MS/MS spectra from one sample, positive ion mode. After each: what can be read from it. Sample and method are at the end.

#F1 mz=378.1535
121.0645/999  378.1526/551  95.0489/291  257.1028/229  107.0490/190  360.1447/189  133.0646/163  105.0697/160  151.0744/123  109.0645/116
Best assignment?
Tentative composition C19H24NO7+. (p = 0.85). It comes off at 3.2 min.
Annotated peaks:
  378.1526 C19H24NO7+ precursor
  151.0744 C9H11O2+
  133.0646 C9H9O+
  121.0645 C8H9O+
  109.0645 C7H9O+
  107.0490 C7H7O+
  105.0697 C8H9+
  95.0489 C6H7O+

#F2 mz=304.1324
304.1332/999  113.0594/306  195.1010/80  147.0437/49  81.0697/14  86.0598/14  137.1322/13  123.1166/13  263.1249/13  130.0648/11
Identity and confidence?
Formula candidates: C20H18NO2+ (72% of fragment height); C12H22N3O4S+ (89% of fragment height). Top candidate: [M+H]+ of C20H17NO2. Assuming C20H18NO2+: fragments: 147.0437 C9H7O2+, 113.0594 C6H9O2+, 86.0598 C4H8NO+, 81.0697 C6H9+. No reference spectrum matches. It comes off at 3.2 min.

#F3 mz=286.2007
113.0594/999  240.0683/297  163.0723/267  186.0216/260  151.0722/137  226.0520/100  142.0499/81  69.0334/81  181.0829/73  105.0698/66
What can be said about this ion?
Ion C15H28NO4+, likely [M+NH4]+ of C15H24O4; structure open. It comes off at 3.2 min.

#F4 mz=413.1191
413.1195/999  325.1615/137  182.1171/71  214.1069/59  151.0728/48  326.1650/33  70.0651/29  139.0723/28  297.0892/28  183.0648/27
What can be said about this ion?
Fragments with one fitting formula: 70.0651 C4H8N+. Commonly read as 70.0651 (proline immonium), though other structures fit. No confident formula. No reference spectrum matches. It comes off at 3.2 min.

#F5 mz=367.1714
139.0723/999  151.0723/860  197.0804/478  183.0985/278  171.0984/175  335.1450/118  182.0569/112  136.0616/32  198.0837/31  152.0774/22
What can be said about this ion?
Precursor loses CH4O to 335.1450. No confident formula. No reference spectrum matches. It comes off at 3.3 min.

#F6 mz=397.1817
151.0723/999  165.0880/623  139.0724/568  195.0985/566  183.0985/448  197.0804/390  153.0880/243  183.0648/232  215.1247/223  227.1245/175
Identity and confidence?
Formula candidates: C18H30NaO8+ (95% of fragment height). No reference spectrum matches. It comes off at 3.3 min.

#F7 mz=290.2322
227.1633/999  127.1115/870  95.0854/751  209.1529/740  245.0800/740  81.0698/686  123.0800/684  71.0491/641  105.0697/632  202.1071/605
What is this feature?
Tentative composition C15H32NO4+. (p = 0.59). It comes off at 3.3 min.
Annotated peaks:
  227.1633 C13H23O3+
  209.1529 C13H21O2+
  127.1115 C8H15O+
  123.0800 C8H11O+
  105.0697 C8H9+
  95.0854 C7H11+
  81.0698 C6H9+
  71.0491 C4H7O+

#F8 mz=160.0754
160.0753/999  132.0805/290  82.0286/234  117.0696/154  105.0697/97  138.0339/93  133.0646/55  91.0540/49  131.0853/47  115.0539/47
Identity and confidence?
Ion C10H10NO+, likely [M+H]+ of C10H9NO; structure open. (p = 0.84). It comes off at 3.3 min.
Annotated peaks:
  160.0753 C10H10NO+ precursor
  133.0646 C9H9O+
  132.0805 C9H10N+
  117.0696 C9H9+
  115.0539 C9H7+
  105.0697 C8H9+
  91.0540 C7H7+
  82.0286 C4H4NO+
Candidates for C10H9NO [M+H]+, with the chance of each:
  3-isocyanatoprop-2-enylbenzene, O=C=NC=CCc1ccccc1, p=0.16
  something else, p=0.84

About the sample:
Sample origin: Alternaria
Acquired on: Q Exactive
Preparation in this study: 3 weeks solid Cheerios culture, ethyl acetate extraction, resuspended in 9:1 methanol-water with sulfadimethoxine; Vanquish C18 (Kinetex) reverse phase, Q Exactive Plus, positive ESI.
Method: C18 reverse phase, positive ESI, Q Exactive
Time: 3 weeks
Material: fungal culture extract
Extract: ethyl acetate
Project: Chemical and Genetic Fungal Diversity
